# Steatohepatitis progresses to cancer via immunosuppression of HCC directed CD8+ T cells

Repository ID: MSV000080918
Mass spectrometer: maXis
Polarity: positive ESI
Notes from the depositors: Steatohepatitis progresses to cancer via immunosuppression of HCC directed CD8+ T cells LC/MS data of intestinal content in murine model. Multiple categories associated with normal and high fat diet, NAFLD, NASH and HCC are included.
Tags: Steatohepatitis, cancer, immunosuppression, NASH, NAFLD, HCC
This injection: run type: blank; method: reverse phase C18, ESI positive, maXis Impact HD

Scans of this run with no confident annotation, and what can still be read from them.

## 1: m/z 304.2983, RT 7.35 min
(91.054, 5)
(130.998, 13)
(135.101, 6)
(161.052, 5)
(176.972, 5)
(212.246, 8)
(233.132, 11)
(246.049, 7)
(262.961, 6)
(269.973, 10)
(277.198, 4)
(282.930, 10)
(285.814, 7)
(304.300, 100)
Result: Best ion formula, uncertain: C21H38N+. This scan alone may not settle the call.

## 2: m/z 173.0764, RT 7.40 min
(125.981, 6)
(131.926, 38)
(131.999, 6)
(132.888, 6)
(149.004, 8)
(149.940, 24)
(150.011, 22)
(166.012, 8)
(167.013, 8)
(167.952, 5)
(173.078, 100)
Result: Best ion formula, uncertain: C6H14NaO4+.

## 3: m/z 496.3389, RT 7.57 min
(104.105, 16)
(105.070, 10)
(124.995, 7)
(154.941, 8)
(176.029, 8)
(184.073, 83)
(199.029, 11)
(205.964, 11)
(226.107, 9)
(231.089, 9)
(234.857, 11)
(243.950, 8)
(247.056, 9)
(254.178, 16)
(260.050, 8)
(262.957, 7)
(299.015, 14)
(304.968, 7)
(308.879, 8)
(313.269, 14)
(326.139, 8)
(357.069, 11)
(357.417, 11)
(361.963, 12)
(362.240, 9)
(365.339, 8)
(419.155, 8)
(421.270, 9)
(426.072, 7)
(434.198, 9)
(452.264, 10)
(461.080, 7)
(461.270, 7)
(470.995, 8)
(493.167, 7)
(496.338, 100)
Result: Best ion formula, uncertain: C24H51NO7P+. Class: Glycerophospholipids. Estimated probability 0.85.
Annotated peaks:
- 104.105: C5H14NO+
- 105.070: C8H9+
- 184.073: C5H15NO4P+
- 226.107: C11H16NO4+
- 254.178: C14H24NO3+
- 326.139: C12H25NO7P+
- 421.270: C21H42O6P+ (C3H9NO lost)
- 496.338: precursor

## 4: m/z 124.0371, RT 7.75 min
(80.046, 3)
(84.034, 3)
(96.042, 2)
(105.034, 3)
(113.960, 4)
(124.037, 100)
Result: Ion formula C4H7NNaO2+; adduct and structure open. This scan alone may not settle the call.

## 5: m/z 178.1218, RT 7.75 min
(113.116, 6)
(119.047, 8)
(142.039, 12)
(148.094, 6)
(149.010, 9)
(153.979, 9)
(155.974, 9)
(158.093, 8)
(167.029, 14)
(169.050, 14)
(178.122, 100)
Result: Best ion formula, uncertain: C11H16NO+. This scan alone may not settle the call.

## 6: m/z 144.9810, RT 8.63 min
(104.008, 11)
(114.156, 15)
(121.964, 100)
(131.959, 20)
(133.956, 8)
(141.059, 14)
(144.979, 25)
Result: Likely inorganic or metal-containing ion. This scan alone may not settle the call. Estimated probability 0.76.

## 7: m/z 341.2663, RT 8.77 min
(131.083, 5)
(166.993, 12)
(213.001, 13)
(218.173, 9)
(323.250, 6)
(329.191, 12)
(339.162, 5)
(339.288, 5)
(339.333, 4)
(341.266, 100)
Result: Best ion formula, uncertain: C20H37O4+. This scan alone may not settle the call.

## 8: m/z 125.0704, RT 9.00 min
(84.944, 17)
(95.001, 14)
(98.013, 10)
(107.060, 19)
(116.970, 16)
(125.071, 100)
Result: Best ion formula, uncertain: C6H9N2O+.

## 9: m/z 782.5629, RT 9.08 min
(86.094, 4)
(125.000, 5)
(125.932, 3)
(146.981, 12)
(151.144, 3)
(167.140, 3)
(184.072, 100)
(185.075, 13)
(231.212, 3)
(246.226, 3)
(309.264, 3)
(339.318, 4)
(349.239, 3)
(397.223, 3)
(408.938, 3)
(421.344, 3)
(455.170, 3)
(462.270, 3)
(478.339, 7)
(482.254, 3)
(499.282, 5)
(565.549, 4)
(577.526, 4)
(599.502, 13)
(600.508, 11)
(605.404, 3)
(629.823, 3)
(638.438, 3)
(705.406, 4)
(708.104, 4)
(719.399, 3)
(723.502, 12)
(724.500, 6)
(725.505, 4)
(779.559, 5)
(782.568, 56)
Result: Tentatively the lipid PC 36:4 (C44H80NO8P, [M+H]+). This scan alone may not settle the call. Estimated probability 0.64.
Annotated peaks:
- 125.000: C2H6O4P+
- 184.072: C5H15NO4P+
- 499.282: C26H44O7P+
- 577.526: C34H74O4P+
- 599.502: C39H67O4+
- 723.502: C41H72O8P+ (C3H9N lost)
- 725.505: C41H74O8P+ (C3H7N lost)
- 782.568: precursor

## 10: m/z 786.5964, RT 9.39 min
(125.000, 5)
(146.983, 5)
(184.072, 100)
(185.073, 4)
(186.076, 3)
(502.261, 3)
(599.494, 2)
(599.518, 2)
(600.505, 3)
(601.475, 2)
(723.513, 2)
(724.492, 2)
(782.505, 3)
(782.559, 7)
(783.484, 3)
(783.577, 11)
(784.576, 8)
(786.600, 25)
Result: Ion formula C44H85NO8P+; adduct and structure open. Class: Glycerophospholipids. This scan alone may not settle the call. Estimated probability 0.96.
Annotated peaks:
- 125.000: C2H6O4P+
- 146.983: C4H4O4P+
- 184.072: C5H15NO4P+
- 786.600: precursor

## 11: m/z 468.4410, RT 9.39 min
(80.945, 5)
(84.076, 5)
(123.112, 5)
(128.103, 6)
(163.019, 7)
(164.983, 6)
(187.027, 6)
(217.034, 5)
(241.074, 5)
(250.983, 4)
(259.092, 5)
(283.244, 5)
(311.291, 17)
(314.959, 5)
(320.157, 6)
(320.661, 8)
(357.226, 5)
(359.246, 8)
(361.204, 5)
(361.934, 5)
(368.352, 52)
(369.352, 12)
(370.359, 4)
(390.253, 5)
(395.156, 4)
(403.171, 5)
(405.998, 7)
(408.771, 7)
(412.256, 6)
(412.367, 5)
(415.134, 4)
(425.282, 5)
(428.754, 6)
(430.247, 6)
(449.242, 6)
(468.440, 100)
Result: Best ion formula, uncertain: C29H58NO3+.

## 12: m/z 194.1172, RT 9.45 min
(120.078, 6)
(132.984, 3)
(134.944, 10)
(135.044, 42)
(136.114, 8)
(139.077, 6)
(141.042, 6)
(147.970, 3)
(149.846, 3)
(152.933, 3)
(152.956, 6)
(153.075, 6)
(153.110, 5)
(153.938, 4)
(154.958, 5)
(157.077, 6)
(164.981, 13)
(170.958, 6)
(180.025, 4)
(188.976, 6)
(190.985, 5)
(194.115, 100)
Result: Best ion formula, uncertain: C11H16NO2+. This scan alone may not settle the call.

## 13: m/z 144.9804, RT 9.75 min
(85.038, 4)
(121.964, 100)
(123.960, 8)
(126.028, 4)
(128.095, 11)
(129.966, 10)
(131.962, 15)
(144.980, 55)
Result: Likely inorganic or metal-containing ion. This scan alone may not settle the call. Estimated probability 0.67.

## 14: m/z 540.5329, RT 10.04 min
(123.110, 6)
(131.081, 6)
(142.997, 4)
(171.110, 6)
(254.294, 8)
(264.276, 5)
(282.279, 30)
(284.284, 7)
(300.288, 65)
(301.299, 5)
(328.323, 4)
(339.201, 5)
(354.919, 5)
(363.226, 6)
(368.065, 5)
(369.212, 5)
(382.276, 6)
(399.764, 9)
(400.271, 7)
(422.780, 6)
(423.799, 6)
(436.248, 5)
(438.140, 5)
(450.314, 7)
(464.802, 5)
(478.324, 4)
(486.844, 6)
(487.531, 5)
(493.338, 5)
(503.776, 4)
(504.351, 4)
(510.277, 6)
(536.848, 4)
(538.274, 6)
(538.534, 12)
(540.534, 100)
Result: Best ion formula, uncertain: C34H70NO3+. This scan alone may not settle the call. Estimated probability 0.79.
Annotated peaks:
- 282.279: C18H36NO+
- 300.288: C18H38NO2+
- 328.323: C20H42NO2+
- 540.534: precursor

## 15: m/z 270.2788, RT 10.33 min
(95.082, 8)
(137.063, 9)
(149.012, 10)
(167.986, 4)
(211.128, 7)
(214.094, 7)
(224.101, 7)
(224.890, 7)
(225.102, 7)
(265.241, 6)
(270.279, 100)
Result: Best ion formula, uncertain: C17H36NO+. This scan alone may not settle the call.

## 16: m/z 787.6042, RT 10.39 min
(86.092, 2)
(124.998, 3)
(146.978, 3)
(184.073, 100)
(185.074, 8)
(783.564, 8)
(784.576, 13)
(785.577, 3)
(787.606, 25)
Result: Best ion formula, uncertain: C44H85NO8P+. Class: Glycerophospholipids. The selected precursor is its M+1 isotope peak. Estimated probability 0.86.
